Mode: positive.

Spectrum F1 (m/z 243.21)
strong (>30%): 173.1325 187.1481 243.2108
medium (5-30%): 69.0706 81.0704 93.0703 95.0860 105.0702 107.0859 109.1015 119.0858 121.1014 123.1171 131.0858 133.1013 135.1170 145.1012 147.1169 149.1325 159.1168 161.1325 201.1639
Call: Fragments with one fitting formula: 131.0858 C10H11+, 119.0858 C9H11+, 109.1015 C8H13+, 107.0859 C8H11+, 105.0702 C8H9+, 95.0860 C7H11+, 93.0703 C7H9+, 81.0704 C6H9+, 69.0706 C5H9+. No formula scored well. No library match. Observed at 3.9 min.

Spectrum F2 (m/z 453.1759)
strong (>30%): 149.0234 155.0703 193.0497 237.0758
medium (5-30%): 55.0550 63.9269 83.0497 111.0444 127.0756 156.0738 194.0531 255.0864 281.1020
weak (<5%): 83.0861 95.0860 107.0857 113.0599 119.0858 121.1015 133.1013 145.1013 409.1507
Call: Fragments with one fitting formula: 111.0444 C6H7O2+, 83.0497 C5H7O+, 55.0550 C4H7+. No formula scored well. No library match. Observed at 3.9 min.

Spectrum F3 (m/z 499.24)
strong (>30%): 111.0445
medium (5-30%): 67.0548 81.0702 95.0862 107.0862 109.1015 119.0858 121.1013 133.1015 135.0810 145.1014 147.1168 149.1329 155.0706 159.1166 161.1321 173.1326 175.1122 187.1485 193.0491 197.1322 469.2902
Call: Fragments with one fitting formula: 155.0706 C8H11O3+, 135.0810 C9H11O+, 119.0858 C9H11+, 111.0445 C6H7O2+, 109.1015 C8H13+, 107.0862 C8H11+, 95.0862 C7H11+, 81.0702 C6H9+, 67.0548 C5H7+. No formula scored well. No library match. Observed at 3.9 min.

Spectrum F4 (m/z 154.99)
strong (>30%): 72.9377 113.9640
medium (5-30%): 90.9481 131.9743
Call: Likely inorganic or metal-containing ion. Observed at 3.9 min.

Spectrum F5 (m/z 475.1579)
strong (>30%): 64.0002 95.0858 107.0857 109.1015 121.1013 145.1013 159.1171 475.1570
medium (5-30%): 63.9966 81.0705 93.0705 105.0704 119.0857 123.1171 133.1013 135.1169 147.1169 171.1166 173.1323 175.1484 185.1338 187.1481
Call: Fragments with one fitting formula: 171.1166 C13H15+, 119.0857 C9H11+, 109.1015 C8H13+, 107.0857 C8H11+, 105.0704 C8H9+, 95.0858 C7H11+, 93.0705 C7H9+, 81.0705 C6H9+. No formula scored well. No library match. Observed at 3.9 min.

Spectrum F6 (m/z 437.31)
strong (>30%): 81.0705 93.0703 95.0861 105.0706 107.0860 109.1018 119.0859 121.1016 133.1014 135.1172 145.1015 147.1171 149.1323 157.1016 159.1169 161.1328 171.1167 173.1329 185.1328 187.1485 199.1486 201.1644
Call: Fragments with one fitting formula: 171.1167 C13H15+, 157.1016 C12H13+, 119.0859 C9H11+, 109.1018 C8H13+, 107.0860 C8H11+, 105.0706 C8H9+, 95.0861 C7H11+, 93.0703 C7H9+, 81.0705 C6H9+. No formula scored well. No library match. Observed at 4.0 min.

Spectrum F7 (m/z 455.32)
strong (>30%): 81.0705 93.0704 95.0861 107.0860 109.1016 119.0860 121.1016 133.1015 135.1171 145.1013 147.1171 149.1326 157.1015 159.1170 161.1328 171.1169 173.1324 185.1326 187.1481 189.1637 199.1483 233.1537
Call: Fragments with one fitting formula: 171.1169 C13H15+, 157.1015 C12H13+, 119.0860 C9H11+, 109.1016 C8H13+, 107.0860 C8H11+, 95.0861 C7H11+, 93.0704 C7H9+, 81.0705 C6H9+. No formula scored well. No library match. Observed at 4.0 min.

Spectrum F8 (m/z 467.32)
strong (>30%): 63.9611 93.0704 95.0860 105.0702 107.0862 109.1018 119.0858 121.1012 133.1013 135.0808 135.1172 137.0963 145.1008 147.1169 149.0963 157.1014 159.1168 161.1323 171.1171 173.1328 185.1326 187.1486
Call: Fragments with one fitting formula: 171.1171 C13H15+, 157.1014 C12H13+, 135.0808 C9H11O+, 119.0858 C9H11+, 109.1018 C8H13+, 107.0862 C8H11+, 105.0702 C8H9+, 95.0860 C7H11+, 93.0704 C7H9+. No formula scored well. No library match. Observed at 4.0 min.

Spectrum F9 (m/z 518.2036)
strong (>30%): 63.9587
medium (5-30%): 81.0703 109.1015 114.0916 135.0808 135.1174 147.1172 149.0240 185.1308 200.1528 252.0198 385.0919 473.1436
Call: Fragments with one fitting formula: 135.0808 C9H11O+, 114.0916 C6H12NO+, 109.1015 C8H13+, 81.0703 C6H9+. No formula scored well. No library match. Observed at 4.0 min.

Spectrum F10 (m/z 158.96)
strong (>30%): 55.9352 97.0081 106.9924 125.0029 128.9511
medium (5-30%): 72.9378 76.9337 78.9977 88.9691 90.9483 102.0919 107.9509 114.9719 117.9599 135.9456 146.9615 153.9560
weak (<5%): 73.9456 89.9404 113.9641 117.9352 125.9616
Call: Likely calcium adduct ion: CaC4H2NO2Na+. Observed at 4.1 min.

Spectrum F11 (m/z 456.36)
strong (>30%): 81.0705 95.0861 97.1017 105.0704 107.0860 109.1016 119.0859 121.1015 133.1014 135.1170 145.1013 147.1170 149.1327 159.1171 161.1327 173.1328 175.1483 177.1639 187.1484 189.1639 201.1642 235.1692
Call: Fragments with one fitting formula: 119.0859 C9H11+, 109.1016 C8H13+, 107.0860 C8H11+, 105.0704 C8H9+, 97.1017 C7H13+, 95.0861 C7H11+, 81.0705 C6H9+. No formula scored well. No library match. Observed at 4.1 min.

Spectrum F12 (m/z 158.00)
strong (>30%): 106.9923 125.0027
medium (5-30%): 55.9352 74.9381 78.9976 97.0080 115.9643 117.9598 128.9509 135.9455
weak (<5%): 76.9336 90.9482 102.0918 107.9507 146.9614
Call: Likely inorganic or metal-containing ion. This scan alone may not settle the call. Observed at 4.2 min.

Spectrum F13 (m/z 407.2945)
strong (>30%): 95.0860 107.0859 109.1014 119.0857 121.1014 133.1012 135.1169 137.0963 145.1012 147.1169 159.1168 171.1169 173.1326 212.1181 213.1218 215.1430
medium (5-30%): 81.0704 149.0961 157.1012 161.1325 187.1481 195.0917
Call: Fragments with one fitting formula: 171.1169 C13H15+, 157.1012 C12H13+, 119.0857 C9H11+, 109.1014 C8H13+, 107.0859 C8H11+, 95.0860 C7H11+, 81.0704 C6H9+. No formula scored well. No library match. Observed at 4.2 min.

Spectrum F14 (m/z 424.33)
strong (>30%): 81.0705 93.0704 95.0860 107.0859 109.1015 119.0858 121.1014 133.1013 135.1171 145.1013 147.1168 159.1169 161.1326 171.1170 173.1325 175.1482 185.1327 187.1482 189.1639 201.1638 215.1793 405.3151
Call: Fragments with one fitting formula: 171.1170 C13H15+, 119.0858 C9H11+, 109.1015 C8H13+, 107.0859 C8H11+, 95.0860 C7H11+, 93.0704 C7H9+, 81.0705 C6H9+. No formula scored well. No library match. Observed at 4.2 min.

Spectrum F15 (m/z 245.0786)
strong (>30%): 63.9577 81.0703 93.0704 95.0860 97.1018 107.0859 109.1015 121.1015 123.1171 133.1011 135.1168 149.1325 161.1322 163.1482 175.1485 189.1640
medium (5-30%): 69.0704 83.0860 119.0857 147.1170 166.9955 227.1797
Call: Fragments with one fitting formula: 119.0857 C9H11+, 109.1015 C8H13+, 107.0859 C8H11+, 95.0860 C7H11+, 93.0704 C7H9+, 83.0860 C6H11+, 81.0703 C6H9+, 69.0704 C5H9+. No formula scored well. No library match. Observed at 4.2 min.

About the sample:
Source: Euphorbiaceae
Acquired on: Q-Exactive Plus
Preparation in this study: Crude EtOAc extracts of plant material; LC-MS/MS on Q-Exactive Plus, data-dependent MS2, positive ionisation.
Setting: New Caledonia
Method: Q-Exactive Plus, ddMS2, positive mode
Extract: ethyl acetate
Material: plant crude extract
Project: New Caledonian Euphorbiaceae part2
